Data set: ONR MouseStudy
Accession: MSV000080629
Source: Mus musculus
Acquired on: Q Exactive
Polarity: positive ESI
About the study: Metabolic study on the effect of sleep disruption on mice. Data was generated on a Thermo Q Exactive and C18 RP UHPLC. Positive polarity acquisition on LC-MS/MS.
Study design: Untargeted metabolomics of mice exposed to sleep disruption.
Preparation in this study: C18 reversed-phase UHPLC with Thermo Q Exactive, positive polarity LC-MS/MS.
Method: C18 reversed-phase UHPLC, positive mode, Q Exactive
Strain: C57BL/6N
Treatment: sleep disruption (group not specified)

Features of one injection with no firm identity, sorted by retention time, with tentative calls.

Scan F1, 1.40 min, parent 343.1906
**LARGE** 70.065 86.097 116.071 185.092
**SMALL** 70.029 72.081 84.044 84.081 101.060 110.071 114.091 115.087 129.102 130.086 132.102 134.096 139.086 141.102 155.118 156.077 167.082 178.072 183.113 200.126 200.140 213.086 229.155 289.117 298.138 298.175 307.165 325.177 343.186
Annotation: Small ions: 155.118 C8H15N2O+, 129.102 C6H13N2O+, 116.071 C5H10NO2+, 110.071 C5H8N3+, 86.097 C5H12N+, 84.081 C5H10N+, 72.081 C4H10N+, 70.065 C4H8N+, 70.029 C3H4NO+. Commonly read as 86.097 (leucine or isoleucine immonium), 84.081 (lysine or pipecolate immonium), 70.065 (proline immonium), though other structures fit.

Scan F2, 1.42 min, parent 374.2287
**LARGE** 86.097 [C5H12N+] 199.180 [C11H23N2O+]
**SMALL** 84.081 [C5H10N+] 87.100 148.060 [C5H10NO4+] 200.184 227.176 [C12H23N2O2+] 261.144 [C11H21N2O5+]
Annotation: [M+H]+ of C17H31N3O6; a weak lead is Ile-Ile-Glu, CCC(C)C(N)C(=O)NC(C(=O)NC(CCC(=O)O)C(=O)O)C(C)CC or something close to it.
Ranked candidates for C17H31N3O6 [M+H]+: 17% Ile-Ile-Glu, CCC(C)C(N)C(=O)NC(C(=O)NC(CCC(=O)O)C(=O)O)C(C)CC; 10% Leu-Leu-Glu, CC(C)CC(N)C(=O)NC(CC(C)C)C(=O)NC(CCC(=O)O)C(=O)O; 7% Ile-Leu-Glu, CCC(C)C(N)C(=O)NC(CC(C)C)C(=O)NC(CCC(=O)O)C(=O)O; 5% Leu-Ile-Glu, CCC(C)C(NC(=O)C(N)CC(C)C)C(=O)NC(CCC(=O)O)C(=O)O; 61% not listed

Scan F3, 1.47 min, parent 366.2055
**LARGE** 86.097 [C5H12N+] 136.076 [C8H10NO+] 249.160 [C14H21N2O2+]
**SMALL** 70.065 [C4H8N+] 72.081 [C4H10N+] 84.045 [C4H6NO+] 84.081 [C5H10N+] 88.039 [C3H6NO2+] 110.071 [C5H8N3+] 116.070 [C5H10NO2+] 120.081 [C8H10N+] 129.102 [C6H13N2O+] 130.050 [C5H8NO3+] 130.086 [C6H12NO2+] 137.079 147.092 [C9H11N2+] 156.077 [C6H10N3O2+] 203.139 [C9H19N2O3+] 219.150 [C13H19N2O+] 250.163 268.126 277.154 281.149 350.137
Annotation: Best ion formula, uncertain: C15H32N3O5S+. This ion alone may not settle the call.

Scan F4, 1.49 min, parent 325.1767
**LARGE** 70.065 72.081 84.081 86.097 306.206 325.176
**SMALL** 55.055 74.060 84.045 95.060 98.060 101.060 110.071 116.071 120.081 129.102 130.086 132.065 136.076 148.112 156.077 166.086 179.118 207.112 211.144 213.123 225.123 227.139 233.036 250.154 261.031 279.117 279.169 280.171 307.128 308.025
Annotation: Small ions: 148.112 C10H14N+, 136.076 C8H10NO+, 132.065 C5H10NO3+, 130.086 C6H12NO2+, 129.102 C6H13N2O+, 120.081 C8H10N+, 116.071 C5H10NO2+, 98.060 C5H8NO+, 95.060 C5H7N2+, 86.097 C5H12N+, 84.081 C5H10N+, 84.045 C4H6NO+, 74.060 C3H8NO+, 72.081 C4H10N+, 70.065 C4H8N+, 55.055 C4H7+. Commonly read as 136.076 (tyrosine immonium), 120.081 (phenylalanine immonium), 86.097 (leucine or isoleucine immonium), though other structures fit. Candidate ion formulas, none certain: C16H25N2O5+, score 0.45.

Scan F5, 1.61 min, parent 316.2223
**LARGE** 72.081 [C4H10N+] 171.149 [C9H19N2O+] 199.144 [C10H19N2O2+]
**SMALL** 70.065 [C4H8N+] 73.084 84.081 [C5H10N+] 86.097 [C5H12N+] 116.071 [C5H10NO2+] 172.153 173.129 [C8H17N2O2+] 217.155 [C10H21N2O3+ (loss of C5H9NO)]
Annotation: [M+H]+ of C15H29N3O4; probably CC(C)C(N)C(=O)NC(C(=O)NC(C(=O)O)C(C)C)C(C)C or a near isomer. Class: Polypeptides.
Ranked candidates for C15H29N3O4 [M+H]+: 71% CC(C)C(N)C(=O)NC(C(=O)NC(C(=O)O)C(C)C)C(C)C; 29% not listed

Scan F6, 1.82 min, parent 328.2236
**LARGE** 70.065 [C4H8N+] 72.081 [C4H10N+] 84.081 [C5H10N+] 86.097 [C5H12N+] 116.071 [C5H10NO2+] 185.165 [C10H21N2O+] 210.112 [C11H16NO3+] 215.139 [C10H19N2O3+]
**SMALL** 84.045 [C4H6NO+] 89.060 101.060 [C5H9O2+] 107.049 [C7H7O+] 110.071 [C5H8N3+] 117.074 120.081 [C8H10N+] 123.044 [C7H7O2+] 129.102 [C6H13N2O+] 133.086 136.076 [C8H10NO+] 136.087 [C7H10N3+] 137.024 [C7H5O3+] 164.093 164.107 [C10H14NO+] 183.149 [C10H19N2O+] 192.102 197.129 [C10H17N2O2+] 211.116 211.144 [C11H19N2O2+] 213.160 [C11H21N2O2+] 222.112 229.154 [C11H21N2O3+ (loss of C5H9NO)] 250.107 267.134 292.117 309.181 328.223 [precursor]
Annotation: [M+H]+ of C16H29N3O4; a weak lead is Leu-Val-Pro, CC(C)CC(N)C(=O)NC(C(=O)N1CCCC1C(=O)O)C(C)C or something close to it. Class: Carboxylic acids and derivatives.
Ranked candidates for C16H29N3O4 [M+H]+: 14% Ile-Val-Pro, CCC(C)C(N)C(=O)NC(C(=O)N1CCCC1C(=O)O)C(C)C; 6% Leu-Val-Pro, CC(C)CC(N)C(=O)NC(C(=O)N1CCCC1C(=O)O)C(C)C; 6% Val-Ile-Pro, CCC(C)C(NC(=O)C(N)C(C)C)C(=O)N1CCCC1C(=O)O; 74% not listed

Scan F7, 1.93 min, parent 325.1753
**LARGE** 325.175 [precursor]
**SMALL** 55.055 [C4H7+] 83.049 [C5H7O+] 101.060 [C5H9O2+] 125.071 [C6H9N2O+] 126.055 [C6H8NO2+] 207.113 [C11H15N2O2+] 208.116 225.123 [C11H17N2O3+] 226.127 307.164 [C16H23N2O4+ (loss of H2O)] 308.167
Annotation: Composition C16H25N2O5+; not identified further. This scan alone may not settle the call.

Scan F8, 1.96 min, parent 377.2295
**LARGE** 70.065 [C4H8N+] 84.081 [C5H10N+] 86.096 [C5H12N+] 116.071 [C5H10NO2+] 120.081 [C8H10N+] 164.107 [C10H14NO+] 185.092 [C8H13N2O3+] 200.128 [C10H18NO3+] 323.196 [C17H27N2O4+ (loss of 3 H2O)]
**SMALL** 56.050 [C3H6N+] 69.034 [C4H5O+] 69.070 [C5H9+] 70.029 [C3H4NO+] 72.081 [C4H10N+] 84.045 [C4H6NO+] 96.044 [C5H6NO+] 104.053 110.071 129.102 [C6H13N2O+] 132.065 [C5H10NO3+] 136.062 136.076 [C8H10NO+] 159.113 [C7H15N2O2+] 166.123 [C10H16NO+] 182.117 [C10H16NO2+] 210.112 213.087 217.098 218.139 [C10H20NO4+] 245.185 [C12H25N2O3+] 255.170 [C13H23N2O3+] 263.139 [C14H19N2O3+] 295.201 [C16H27N2O3+ (loss of CH6O4)] 324.199 341.207 [C17H29N2O5+ (loss of 2 H2O)] 359.217 [C17H31N2O6+ (loss of H2O)]
Annotation: Ion C17H33N2O7+, likely [M+H]+ of C17H32N2O7; structure open.

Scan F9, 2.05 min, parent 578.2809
**LARGE** 70.065 [C4H8N+] 72.081 [C4H10N+] 84.081 [C5H10N+] 86.097 [C5H12N+] 129.102 [C6H13N2O+] 187.144 [C9H19N2O2+] 578.280 [precursor]
**SMALL** 56.050 [C3H6N+] 60.045 [C2H6NO+] 74.060 [C3H8NO+] 81.034 [C5H5O+] 84.045 [C4H6NO+] 87.055 [C3H7N2O+] 101.071 [C4H9N2O+] 102.055 [C4H8NO2+] 110.071 [C5H8N3+] 116.071 [C5H10NO2+] 120.081 [C8H10N+] 126.055 [C6H8NO2+] 136.076 [C8H10NO+] 138.053 [C5H9NNaO2+] 179.119 188.147 215.140 235.107 237.122 239.101 241.081 263.138 [C14H19N2O3+] 267.096 [C10H16N2NaO5+] 294.142 [C12H21N3NaO4+] 334.174 338.167 437.201 481.227 534.253
Annotation: Ion C25H41N5NaO9+, likely [M+Na]+ of C25H41N5O9; structure open. This scan alone may not settle the call.

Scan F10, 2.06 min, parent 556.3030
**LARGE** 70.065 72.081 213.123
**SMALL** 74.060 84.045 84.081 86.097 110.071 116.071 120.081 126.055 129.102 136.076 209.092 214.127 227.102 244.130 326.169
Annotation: Small ions: 129.102 C6H13N2O+, 116.071 C5H10NO2+, 86.097 C5H12N+, 84.081 C5H10N+, 84.045 C4H6NO+, 74.060 C3H8NO+, 72.081 C4H10N+, 70.065 C4H8N+. Commonly read as 86.097 (leucine or isoleucine immonium), 70.065 (proline immonium), though other structures fit.

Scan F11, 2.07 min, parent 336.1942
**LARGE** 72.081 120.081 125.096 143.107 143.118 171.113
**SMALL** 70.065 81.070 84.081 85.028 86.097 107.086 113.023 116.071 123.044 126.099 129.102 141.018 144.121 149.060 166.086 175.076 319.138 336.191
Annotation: Small ions: 143.118 C7H15N2O+, 143.107 C8H15O2+, 125.096 C8H13O+, 123.044 C7H7O2+, 120.081 C8H10N+, 116.071 C5H10NO2+, 107.086 C8H11+, 86.097 C5H12N+, 85.028 C4H5O2+, 84.081 C5H10N+, 81.070 C6H9+, 72.081 C4H10N+, 70.065 C4H8N+. Commonly read as 120.081 (phenylalanine immonium), 86.097 (leucine or isoleucine immonium), though other structures fit. Candidate ion formulas, none certain: C14H30N3O4S+, score 0.27.

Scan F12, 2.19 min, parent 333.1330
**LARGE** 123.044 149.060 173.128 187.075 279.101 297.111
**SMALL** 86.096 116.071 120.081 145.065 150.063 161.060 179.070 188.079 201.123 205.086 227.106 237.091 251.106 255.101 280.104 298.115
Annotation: Mass differences fit 2 H2O to 297.111, 3 H2O to 279.101, C6H10O4 to 187.075. Small ions: 120.081 C8H10N+, 116.071 C5H10NO2+, 86.096 C5H12N+.

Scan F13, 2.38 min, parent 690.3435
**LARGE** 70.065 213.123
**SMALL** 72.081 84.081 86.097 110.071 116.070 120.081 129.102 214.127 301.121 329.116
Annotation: Small ions: 116.070 C5H10NO2+, 86.097 C5H12N+, 84.081 C5H10N+, 72.081 C4H10N+, 70.065 C4H8N+. Commonly read as 70.065 (proline immonium), though other structures fit.

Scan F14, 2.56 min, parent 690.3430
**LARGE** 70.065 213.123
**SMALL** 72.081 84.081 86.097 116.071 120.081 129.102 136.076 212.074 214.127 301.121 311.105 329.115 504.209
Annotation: Small ions: 136.076 C8H10NO+, 116.071 C5H10NO2+, 86.097 C5H12N+, 72.081 C4H10N+, 70.065 C4H8N+. Commonly read as 86.097 (leucine or isoleucine immonium), 70.065 (proline immonium), though other structures fit.

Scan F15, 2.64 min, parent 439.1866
**LARGE** 70.065 [C4H8N+] 72.081 [C4H10N+] 84.081 [C5H10N+] 86.097 [C5H12N+] 116.071 [C5H10NO2+] 120.081 [C8H10N+] 137.060 [C8H9O2+] 201.054 [C12H9O3+] 256.060 [C14H10NO4+] 323.091 [C19H15O5+] 422.160 [C24H24NO6+ (loss of NH3)] 439.185 [precursor]
**SMALL** 84.044 [C4H6NO+] 95.086 [C7H11+] 98.060 [C5H8NO+] 110.071 129.102 [C6H13N2O+] 130.086 [C6H12NO2+] 136.075 [C8H10NO+] 140.068 152.034 [C7H6NO3+] 156.076 197.055 [C8H9N2O4+] 202.057 233.093 [C12H13N2O3+] 242.174 265.085 [C17H13O3+] 291.063 292.068 297.111 [C18H17O4+] 298.107 [C17H16NO4+] 310.235 316.139 324.096 394.163 [C23H24NO5+ (loss of CH3NO)] 423.163
Annotation: Ion C24H27N2O6+, likely [M+H]+ of C24H26N2O6; structure open. This scan alone may not settle the call.

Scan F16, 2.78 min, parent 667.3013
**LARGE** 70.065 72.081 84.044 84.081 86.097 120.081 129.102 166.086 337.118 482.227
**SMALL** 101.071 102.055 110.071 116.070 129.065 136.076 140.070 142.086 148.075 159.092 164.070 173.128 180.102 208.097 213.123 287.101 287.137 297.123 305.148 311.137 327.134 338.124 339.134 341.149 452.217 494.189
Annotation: Small ions: 159.092 C10H11N2+, 142.086 C7H12NO2+, 129.065 C5H9N2O2+, 120.081 C8H10N+, 116.070 C5H10NO2+, 110.071 C5H8N3+, 102.055 C4H8NO2+, 101.071 C4H9N2O+, 86.097 C5H12N+, 84.081 C5H10N+, 84.044 C4H6NO+, 72.081 C4H10N+, 70.065 C4H8N+. Commonly read as 120.081 (phenylalanine immonium), 86.097 (leucine or isoleucine immonium), 84.081 (lysine or pipecolate immonium), though other structures fit.
